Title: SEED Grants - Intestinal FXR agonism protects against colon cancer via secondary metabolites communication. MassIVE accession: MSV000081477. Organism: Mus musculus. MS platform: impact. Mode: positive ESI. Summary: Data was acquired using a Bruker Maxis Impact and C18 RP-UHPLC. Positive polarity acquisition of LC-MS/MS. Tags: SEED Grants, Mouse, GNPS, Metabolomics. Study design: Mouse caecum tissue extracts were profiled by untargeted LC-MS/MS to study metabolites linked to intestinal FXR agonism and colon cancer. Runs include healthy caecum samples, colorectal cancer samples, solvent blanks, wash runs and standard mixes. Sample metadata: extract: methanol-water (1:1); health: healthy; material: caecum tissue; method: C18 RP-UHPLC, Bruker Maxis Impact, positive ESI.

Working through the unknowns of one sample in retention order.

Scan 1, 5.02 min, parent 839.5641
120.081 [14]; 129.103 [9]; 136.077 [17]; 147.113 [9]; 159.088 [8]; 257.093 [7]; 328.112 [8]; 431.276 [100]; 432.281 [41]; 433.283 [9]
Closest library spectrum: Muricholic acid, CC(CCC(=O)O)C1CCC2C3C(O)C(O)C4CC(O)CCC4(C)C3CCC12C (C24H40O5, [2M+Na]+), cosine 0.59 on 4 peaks; too weak to name it. Fragments with one fitting formula: 147.113 C6H15N2O2+, 129.103 C6H13N2O+, 120.081 C8H10N+.

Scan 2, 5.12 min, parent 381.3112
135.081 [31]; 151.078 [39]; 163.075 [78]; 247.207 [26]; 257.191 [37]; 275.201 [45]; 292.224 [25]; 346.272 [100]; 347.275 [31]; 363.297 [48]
Composition C22H41N2O3+; not identified further. A better scan would help confirm this.
Peak formulas, by exact mass: m/z 135.081 C9H11O+ | m/z 163.075 C10H11O2+ | m/z 247.207 C17H27O+ | m/z 346.272 C22H36NO2+ loss of H2O + NH3

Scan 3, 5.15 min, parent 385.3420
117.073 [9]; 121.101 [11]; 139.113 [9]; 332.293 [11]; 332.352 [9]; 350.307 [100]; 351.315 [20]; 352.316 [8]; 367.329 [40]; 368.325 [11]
Ion formula probably C22H45N2O3+.

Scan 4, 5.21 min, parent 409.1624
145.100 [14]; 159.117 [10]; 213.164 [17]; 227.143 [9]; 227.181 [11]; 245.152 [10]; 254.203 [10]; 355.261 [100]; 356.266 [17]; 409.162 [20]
Ion formula probably C22H26NaO6+. A better scan would help confirm this. Some main peaks are unassigned, so the spectrum may be mixed.

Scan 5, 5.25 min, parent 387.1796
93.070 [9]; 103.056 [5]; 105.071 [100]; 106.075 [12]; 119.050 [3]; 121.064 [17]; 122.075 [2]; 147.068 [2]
[M+H]+ of C22H26O6; best candidate, uncertain: Cc1ccc(C2OC3COC(c4ccc(C)cc4)OC3C(C(O)CO)O2)cc1. A better scan would help confirm this.
Possible structures for C22H26O6 [M+H]+ (probability): 0.64 Cc1ccc(C2OC3COC(c4ccc(C)cc4)OC3C(C(O)CO)O2)cc1 | 0.03 Cc1ccccc1C1OC2COC(c3ccccc3C)OC2C(C(O)CO)O1 | 0.03 Cc1ccc(C2OC3COC(c4ccccc4C)OC3C(C(O)CO)O2)cc1 | 0.30 not listed
Peak formulas, by exact mass: m/z 93.070 C7H9+ | m/z 105.071 C8H9+ | m/z 121.064 C8H9O+

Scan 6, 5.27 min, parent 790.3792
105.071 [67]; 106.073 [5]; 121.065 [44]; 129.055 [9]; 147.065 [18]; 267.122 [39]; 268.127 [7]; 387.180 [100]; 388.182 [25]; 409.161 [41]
Ion formula probably C44H56NO12+. Another ion of the same compound would help confirm this.
Peak formulas, by exact mass: m/z 105.071 C8H9+ | m/z 121.065 C8H9O+ | m/z 129.055 C6H9O3+ | m/z 147.065 C6H11O4+ | m/z 267.122 C14H19O5+ | m/z 387.180 C22H27O6+

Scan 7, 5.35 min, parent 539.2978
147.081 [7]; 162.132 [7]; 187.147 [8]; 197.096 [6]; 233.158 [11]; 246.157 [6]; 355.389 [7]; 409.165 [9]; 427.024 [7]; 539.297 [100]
Ion formula probably C30H44NaO7+. Another ion of the same compound would help confirm this.

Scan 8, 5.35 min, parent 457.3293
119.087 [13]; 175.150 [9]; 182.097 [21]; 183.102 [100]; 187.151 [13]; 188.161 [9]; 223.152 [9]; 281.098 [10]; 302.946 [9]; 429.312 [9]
Composition C29H45O4+; not identified further. A better scan would help confirm this.
Peak formulas, by exact mass: m/z 183.102 C10H15O3+

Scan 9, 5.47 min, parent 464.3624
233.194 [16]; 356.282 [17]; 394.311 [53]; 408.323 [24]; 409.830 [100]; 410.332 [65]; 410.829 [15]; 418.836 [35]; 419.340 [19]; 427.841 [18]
Neutral losses: 3 H2O to 410.332.

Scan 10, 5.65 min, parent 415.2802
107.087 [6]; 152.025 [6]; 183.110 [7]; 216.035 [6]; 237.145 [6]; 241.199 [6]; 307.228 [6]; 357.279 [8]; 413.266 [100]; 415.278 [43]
Ion formula probably C24H40NaO4+.

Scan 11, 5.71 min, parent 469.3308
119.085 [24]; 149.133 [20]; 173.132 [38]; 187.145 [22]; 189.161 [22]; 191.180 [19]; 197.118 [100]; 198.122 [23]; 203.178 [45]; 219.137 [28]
Composition C30H45O4+; not identified further. Another ion of the same compound would help confirm this.

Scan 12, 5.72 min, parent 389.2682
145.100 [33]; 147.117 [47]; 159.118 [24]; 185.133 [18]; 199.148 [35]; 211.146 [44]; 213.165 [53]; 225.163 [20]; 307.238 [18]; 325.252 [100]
[M+H]+ of C24H36O4; best candidate, uncertain: 3,12-Diketocholanic acid, CC(CCC(=O)O)C1CCC2C3CCC4CC(=O)CCC4(C)C3CC(=O)C12C.
Possible structures for C24H36O4 [M+H]+ (probability): 0.66 3,12-Diketocholanic acid, CC(CCC(=O)O)C1CCC2C3CCC4CC(=O)CCC4(C)C3CC(=O)C12C | 0.03 7,12-Dioxo-5beta-cholan-24-oic acid, CC(CCC(=O)O)C1CCC2C3C(=O)CC4CCCCC4(C)C3CC(=O)C12C | 0.31 not listed
Peak formulas, by exact mass: m/z 145.100 C11H13+ | m/z 147.117 C11H15+ | m/z 159.118 C12H15+ | m/z 185.133 C14H17+ | m/z 199.148 C15H19+ | m/z 213.165 C16H21+ | m/z 225.163 C17H21+ | m/z 325.252 C23H33O+ loss of CH2O2 + H2O

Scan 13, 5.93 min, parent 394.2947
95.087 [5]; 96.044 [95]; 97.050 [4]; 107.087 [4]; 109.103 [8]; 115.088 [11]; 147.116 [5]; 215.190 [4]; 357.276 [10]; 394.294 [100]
Ion formula probably C23H40NO4+.
Peak formulas, by exact mass: m/z 96.044 C5H6NO+ | m/z 147.116 C11H15+ | m/z 394.294 precursor

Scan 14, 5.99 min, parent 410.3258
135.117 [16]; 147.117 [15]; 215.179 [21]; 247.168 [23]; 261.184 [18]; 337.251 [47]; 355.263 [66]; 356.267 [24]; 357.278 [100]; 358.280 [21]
[M+NH4]+ of C24H40O4; probably Deoxycholic acid, CC(CCC(=O)O)C1CCC2C3CCC4CC(O)CCC4(C)C3CC(O)C12C or a near isomer.

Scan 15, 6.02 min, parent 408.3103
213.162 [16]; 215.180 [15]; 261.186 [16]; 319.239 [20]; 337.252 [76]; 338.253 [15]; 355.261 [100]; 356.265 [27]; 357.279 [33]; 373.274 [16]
[M+NH4]+ of C24H38O4; a weak lead is 7alpha-hydroxy-3-oxo-5beta-cholan-24-oate, CC(CCC(=O)O)C1CCC2C3C(O)CC4CC(=O)CCC4(C)C3CCC12C or something close to it.
Possible structures for C24H38O4 [M+NH4]+ (probability): 0.40 7alpha-hydroxy-3-oxo-5beta-cholan-24-oate, CC(CCC(=O)O)C1CCC2C3C(O)CC4CC(=O)CCC4(C)C3CCC12C | 0.24 12alpha-hydroxy-3-oxo-5beta-cholan-24-oate, CC(CCC(=O)O)C1CCC2C3CCC4CC(=O)CCC4(C)C3CC(O)C12C | 0.06 3beta-Hydroxy-11-oxo-5beta-cholan-24-oic Acid, CC(CCC(=O)O)C1CCC2C3CCC4CC(O)CCC4(C)C3C(=O)CC12C | 0.05 CC(CCC(=O)O)C1CCC2C3CC(=O)C4CC(O)CCC4(C)C3CCC12C | 0.25 not listed
Peak formulas, by exact mass: m/z 215.180 C16H23+ | m/z 261.186 C17H25O2+ | m/z 337.252 C24H33O+ loss of H9NO3 | m/z 355.261 C24H35O2+ loss of 2 H2O + NH3 | m/z 373.274 C24H37O3+ loss of H2O + NH3

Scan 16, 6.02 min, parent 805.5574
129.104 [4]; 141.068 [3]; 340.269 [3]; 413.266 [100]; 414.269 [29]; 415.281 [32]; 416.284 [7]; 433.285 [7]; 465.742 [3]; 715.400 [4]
Ion formula probably C48H78NaO8+. Another ion of the same compound would help confirm this.
Peak formulas, by exact mass: m/z 413.266 C24H38NaO4+ | m/z 415.281 C24H40NaO4+

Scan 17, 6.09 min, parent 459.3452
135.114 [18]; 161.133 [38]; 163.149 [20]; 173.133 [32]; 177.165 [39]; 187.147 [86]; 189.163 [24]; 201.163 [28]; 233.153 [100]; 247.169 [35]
Composition C29H47O4+; not identified further. A better scan would help confirm this.
Peak formulas, by exact mass: m/z 161.133 C12H17+ | m/z 163.149 C12H19+ | m/z 173.133 C13H17+ | m/z 187.147 C14H19+ | m/z 189.163 C14H21+ | m/z 201.163 C15H21+ | m/z 233.153 C15H21O2+ | m/z 247.169 C16H23O2+

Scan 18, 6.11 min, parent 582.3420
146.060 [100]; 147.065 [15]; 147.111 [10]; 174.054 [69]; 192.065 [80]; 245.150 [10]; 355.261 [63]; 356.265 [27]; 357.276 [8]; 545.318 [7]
Ion C34H48NO7+, likely [M+H]+ of C34H47NO7; structure open. A better scan would help confirm this.
Possible structures for C34H47NO7 [M+H]+ (probability): 0.15 CC(CCC(=O)O)C1CCC2C3C(O)CC4CC(OC(=O)CC5C(=O)Nc6ccccc65)CCC4(C)C3CC(O)C12C (in silico) | 0.85 not listed
Peak formulas, by exact mass: m/z 146.060 C9H8NO+ | m/z 174.054 C10H8NO2+ | m/z 192.065 C10H10NO3+

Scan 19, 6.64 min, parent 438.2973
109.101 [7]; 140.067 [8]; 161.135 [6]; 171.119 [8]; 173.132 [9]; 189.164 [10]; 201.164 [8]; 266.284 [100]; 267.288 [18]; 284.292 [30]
A weak lead: LPE O-16:1, C21H44NO6P, [M+H]+.
Peak formulas, by exact mass: m/z 109.101 C8H13+ | m/z 173.132 C13H17+ | m/z 189.164 C14H21+ | m/z 201.164 C15H21+ | m/z 266.284 C18H36N+

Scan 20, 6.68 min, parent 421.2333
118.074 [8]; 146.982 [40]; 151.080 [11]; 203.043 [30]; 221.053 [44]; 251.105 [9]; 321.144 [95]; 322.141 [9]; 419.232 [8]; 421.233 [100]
[M+Na]+ of C18H39O7P; best candidate, uncertain: Tri(butoxyethyl)phosphate, CCCCOCCOP(=O)(OCCOCCCC)OCCOCCCC.
Possible structures for C18H39O7P [M+Na]+ (probability): 0.61 Tri(butoxyethyl)phosphate, CCCCOCCOP(=O)(OCCOCCCC)OCCOCCCC | 0.39 not listed
Peak formulas, by exact mass: m/z 146.982 C2H5NaO4P+ | m/z 251.105 C10H20O5P+ | m/z 321.144 C12H27NaO6P+ | m/z 421.233 precursor

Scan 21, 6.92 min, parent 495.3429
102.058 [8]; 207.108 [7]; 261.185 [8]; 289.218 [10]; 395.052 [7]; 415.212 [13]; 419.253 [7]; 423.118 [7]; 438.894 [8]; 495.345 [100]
Ion formula probably C30H48NaO4+. A better scan would help confirm this.

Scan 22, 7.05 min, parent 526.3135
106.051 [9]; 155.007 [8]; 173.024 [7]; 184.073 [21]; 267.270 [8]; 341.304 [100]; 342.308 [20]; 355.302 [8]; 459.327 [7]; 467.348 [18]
Probably LPS 18:0, C24H48NO9P, as [M+H]+.
Peak formulas, by exact mass: m/z 184.073 C5H15NO4P+ | m/z 267.270 C18H35O+ | m/z 341.304 C21H41O3+

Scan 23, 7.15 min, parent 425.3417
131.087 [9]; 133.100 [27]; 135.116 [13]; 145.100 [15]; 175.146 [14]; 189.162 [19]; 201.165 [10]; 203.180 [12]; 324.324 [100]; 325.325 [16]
Ion formula probably C29H45O2+. A better scan would help confirm this. Some main peaks are unassigned, so the spectrum may be mixed.

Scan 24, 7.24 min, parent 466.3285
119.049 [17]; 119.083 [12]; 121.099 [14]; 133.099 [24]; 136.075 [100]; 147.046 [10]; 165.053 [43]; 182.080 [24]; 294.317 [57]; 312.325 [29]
Composition C23H49NO6P+; not identified further. A better scan would help confirm this.

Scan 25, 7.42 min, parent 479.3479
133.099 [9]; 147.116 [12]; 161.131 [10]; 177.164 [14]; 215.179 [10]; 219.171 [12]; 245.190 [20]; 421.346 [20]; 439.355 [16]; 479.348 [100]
Ion formula probably C30H48NaO3+.
Peak formulas, by exact mass: m/z 147.116 C11H15+ | m/z 177.164 C13H21+ | m/z 215.179 C16H23+ | m/z 245.190 C17H25O+ | m/z 479.348 precursor

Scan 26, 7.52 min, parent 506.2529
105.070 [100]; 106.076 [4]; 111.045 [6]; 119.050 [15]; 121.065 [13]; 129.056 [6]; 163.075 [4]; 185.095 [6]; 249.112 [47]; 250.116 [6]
[M+NH4]+ of C30H32O6; a weak lead is Cc1ccc(C2OCC(C3OC(c4ccc(C)cc4)OC4COC(c5ccc(C)cc5)OC43)O2)cc1 or something close to it.
Possible structures for C30H32O6 [M+NH4]+ (probability): 0.19 Cc1ccc(C2OCC(C3OC(c4ccc(C)cc4)OC4COC(c5ccc(C)cc5)OC43)O2)cc1 | 0.81 not listed
Peak formulas, by exact mass: m/z 105.070 C8H9+ | m/z 111.045 C6H7O2+ | m/z 119.050 C8H7O+ | m/z 121.065 C8H9O+ | m/z 163.075 C10H11O2+ | m/z 249.112 C14H17O4+

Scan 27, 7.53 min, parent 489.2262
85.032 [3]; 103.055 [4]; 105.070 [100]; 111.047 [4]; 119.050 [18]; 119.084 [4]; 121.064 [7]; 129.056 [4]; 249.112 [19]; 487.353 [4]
Ion formula probably C30H33O6+. Another ion of the same compound would help confirm this.
Peak formulas, by exact mass: m/z 105.070 C8H9+ | m/z 119.050 C8H7O+ | m/z 121.064 C8H9O+ | m/z 249.112 C14H17O4+

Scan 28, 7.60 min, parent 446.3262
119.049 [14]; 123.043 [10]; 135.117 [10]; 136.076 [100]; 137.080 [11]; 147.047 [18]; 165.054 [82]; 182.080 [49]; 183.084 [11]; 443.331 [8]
Composition C27H44NO4+; not identified further. A better scan would help confirm this.
Peak formulas, by exact mass: m/z 119.049 C8H7O+ | m/z 135.117 C10H15+ | m/z 136.076 C8H10NO+ | m/z 165.054 C9H9O3+

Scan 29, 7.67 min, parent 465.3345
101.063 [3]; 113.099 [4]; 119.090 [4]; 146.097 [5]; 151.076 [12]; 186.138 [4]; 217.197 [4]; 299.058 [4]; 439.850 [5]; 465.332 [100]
Ion formula probably C29H46NaO3+. A better scan would help confirm this.

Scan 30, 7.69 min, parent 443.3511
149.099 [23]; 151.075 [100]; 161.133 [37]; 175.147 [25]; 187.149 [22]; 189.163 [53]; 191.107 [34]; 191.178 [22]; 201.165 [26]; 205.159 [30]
Ion C29H47O3+, likely [M+H]+ of C29H46O3; structure open.
Peak formulas, by exact mass: m/z 151.075 C9H11O2+ | m/z 161.133 C12H17+ | m/z 187.149 C14H19+ | m/z 189.163 C14H21+ | m/z 191.107 C12H15O2+ | m/z 205.159 C14H21O+
